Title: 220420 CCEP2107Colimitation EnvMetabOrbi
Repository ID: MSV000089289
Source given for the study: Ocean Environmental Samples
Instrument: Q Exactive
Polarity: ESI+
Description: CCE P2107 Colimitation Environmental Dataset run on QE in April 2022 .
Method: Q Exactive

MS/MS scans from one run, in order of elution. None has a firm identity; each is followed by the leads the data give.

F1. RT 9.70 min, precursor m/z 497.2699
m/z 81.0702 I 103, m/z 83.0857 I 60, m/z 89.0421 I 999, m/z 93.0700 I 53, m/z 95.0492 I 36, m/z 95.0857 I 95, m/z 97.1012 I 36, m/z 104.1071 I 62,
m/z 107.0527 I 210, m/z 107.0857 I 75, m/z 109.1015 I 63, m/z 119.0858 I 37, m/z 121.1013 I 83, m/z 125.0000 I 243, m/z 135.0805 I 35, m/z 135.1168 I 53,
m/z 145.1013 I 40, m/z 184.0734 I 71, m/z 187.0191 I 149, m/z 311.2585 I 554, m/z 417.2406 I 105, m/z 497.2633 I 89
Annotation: Fragments with one fitting formula: 135.1168 C10H15+, 109.1015 C8H13+, 107.0857 C8H11+, 104.1071 C5H14NO+, 95.0857 C7H11+, 93.0700 C7H9+, 83.0857 C6H11+, 81.0702 C6H9+. Formula candidates: C28H42NaO4S+, score 0.10. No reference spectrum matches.

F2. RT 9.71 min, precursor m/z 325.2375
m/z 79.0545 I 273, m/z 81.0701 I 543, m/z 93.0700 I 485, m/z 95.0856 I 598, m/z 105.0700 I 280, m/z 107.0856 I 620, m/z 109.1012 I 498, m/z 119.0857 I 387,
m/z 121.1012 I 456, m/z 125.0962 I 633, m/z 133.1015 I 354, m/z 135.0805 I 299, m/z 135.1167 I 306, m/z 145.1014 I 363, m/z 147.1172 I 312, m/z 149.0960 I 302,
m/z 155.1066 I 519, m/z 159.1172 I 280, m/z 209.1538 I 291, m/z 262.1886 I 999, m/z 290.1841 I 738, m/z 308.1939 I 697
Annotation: Likely formula C19H32O4 ([M+H]+, ion C19H33O4+). (p = 0.85).
Peak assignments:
  79.0545 C6H7+
  81.0701 C6H9+
  93.0700 C7H9+
  95.0856 C7H11+
  105.0700 C8H9+
  107.0856 C8H11+
  109.1012 C8H13+
  119.0857 C9H11+
  125.0962 C8H13O+
  135.0805 C9H11O+ (C10H22O3 lost)
  135.1167 C10H15+ (C9H18O4 lost)
  147.1172 C11H15+ (C8H18O4 lost)
  149.0960 C10H13O+ (C9H20O3 lost)
  155.1066 C9H15O2+ (C10H18O2 lost)
  159.1172 C12H15+ (C7H18O4 lost)
  209.1538 C13H21O2+ (C6H12O2 lost)

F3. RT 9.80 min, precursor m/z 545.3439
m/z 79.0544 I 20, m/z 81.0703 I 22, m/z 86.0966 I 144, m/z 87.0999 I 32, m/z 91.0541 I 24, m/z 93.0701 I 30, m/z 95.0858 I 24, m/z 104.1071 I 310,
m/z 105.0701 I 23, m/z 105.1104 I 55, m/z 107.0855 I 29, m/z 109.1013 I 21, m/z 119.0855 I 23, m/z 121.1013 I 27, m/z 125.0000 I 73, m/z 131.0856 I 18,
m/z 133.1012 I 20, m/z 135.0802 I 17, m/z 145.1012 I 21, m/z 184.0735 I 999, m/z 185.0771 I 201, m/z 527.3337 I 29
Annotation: Probably LPC 20:4, C28H50NO7P, as [M+H]+. The selected precursor is its M+1 isotope peak. (p = 0.75)

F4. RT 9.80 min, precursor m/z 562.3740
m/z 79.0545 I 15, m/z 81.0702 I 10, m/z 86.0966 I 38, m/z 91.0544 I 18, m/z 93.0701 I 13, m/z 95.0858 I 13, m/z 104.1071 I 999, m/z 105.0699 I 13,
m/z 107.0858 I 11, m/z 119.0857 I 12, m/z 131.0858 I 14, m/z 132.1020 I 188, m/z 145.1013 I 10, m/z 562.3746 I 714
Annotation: Best ion formula, uncertain: C32H52NO7+. Class: Glycerolipids. (p = 0.85).
Peak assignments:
  104.1071 C5H14NO+
  132.1020 C6H14NO2+
  562.3746 C32H52NO7+ precursor

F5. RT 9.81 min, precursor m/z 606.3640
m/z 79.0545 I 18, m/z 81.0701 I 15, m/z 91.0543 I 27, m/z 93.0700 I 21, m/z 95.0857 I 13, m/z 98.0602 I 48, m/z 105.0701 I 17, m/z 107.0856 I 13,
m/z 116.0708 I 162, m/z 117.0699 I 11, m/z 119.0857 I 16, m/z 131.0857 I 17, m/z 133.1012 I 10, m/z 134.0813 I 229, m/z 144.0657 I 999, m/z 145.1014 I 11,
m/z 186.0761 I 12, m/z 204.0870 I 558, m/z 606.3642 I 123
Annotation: Fragments with one fitting formula: 144.0657 C6H10NO3+, 134.0813 C5H12NO3+, 116.0708 C5H10NO2+. Formula candidates: C33H52NO9+, score 0.86. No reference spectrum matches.

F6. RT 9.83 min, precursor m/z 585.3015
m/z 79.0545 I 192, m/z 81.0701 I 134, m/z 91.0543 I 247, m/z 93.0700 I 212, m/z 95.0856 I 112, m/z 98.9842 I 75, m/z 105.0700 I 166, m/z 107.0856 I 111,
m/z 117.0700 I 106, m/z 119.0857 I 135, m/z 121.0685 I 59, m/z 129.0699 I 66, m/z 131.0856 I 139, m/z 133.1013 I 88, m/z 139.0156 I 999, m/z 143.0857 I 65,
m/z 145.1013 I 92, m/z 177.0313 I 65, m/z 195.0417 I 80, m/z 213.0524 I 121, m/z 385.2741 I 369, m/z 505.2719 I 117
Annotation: Fragments with one fitting formula: 143.0857 C11H11+, 131.0856 C10H11+, 129.0699 C10H9+, 119.0857 C9H11+, 117.0700 C9H9+, 107.0856 C8H11+, 105.0700 C8H9+, 95.0856 C7H11+, 93.0700 C7H9+, 91.0543 C7H7+, 81.0701 C6H9+, 79.0545 C6H7+. Possible markers: 91.0543 (benzyl or tropylium). Formula: undetermined. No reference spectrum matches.

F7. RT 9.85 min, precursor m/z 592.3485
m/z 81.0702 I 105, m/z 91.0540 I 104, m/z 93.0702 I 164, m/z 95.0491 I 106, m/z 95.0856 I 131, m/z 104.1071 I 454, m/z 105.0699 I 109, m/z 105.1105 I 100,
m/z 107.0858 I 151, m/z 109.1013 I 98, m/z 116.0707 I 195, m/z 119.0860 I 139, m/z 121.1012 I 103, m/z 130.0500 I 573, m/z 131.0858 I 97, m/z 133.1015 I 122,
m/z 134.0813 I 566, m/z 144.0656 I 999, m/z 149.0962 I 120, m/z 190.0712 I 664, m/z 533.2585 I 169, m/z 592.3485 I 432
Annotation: Best ion formula, uncertain: C32H50NO9+. (p = 0.75).
Peak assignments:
  81.0702 C6H9+
  91.0540 C7H7+
  93.0702 C7H9+
  95.0491 C6H7O+
  95.0856 C7H11+
  104.1071 C5H14NO+
  105.0699 C8H9+
  107.0858 C8H11+
  109.1013 C8H13+
  116.0707 C5H10NO2+
  119.0860 C9H11+
  130.0500 C5H8NO3+
  131.0858 C10H11+
  134.0813 C5H12NO3+
  144.0656 C6H10NO3+
  149.0962 C10H13O+
  190.0712 C7H12NO5+
  592.3485 C32H50NO9+ precursor

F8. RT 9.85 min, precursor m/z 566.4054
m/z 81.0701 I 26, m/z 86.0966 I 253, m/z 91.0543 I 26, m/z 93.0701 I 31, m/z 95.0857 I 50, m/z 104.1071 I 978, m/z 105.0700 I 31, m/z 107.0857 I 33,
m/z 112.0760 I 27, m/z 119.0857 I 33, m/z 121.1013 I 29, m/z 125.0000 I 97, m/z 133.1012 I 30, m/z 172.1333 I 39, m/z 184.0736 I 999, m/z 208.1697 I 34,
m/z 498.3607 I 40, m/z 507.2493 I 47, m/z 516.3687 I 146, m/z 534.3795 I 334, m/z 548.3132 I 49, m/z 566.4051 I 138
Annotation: Neutral losses: CH4O to 534.3795. Fragments with one fitting formula: 104.1071 C5H14NO+, 86.0966 C5H12N+. Possible markers: 104.1071 (choline). Formula: undetermined. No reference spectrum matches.
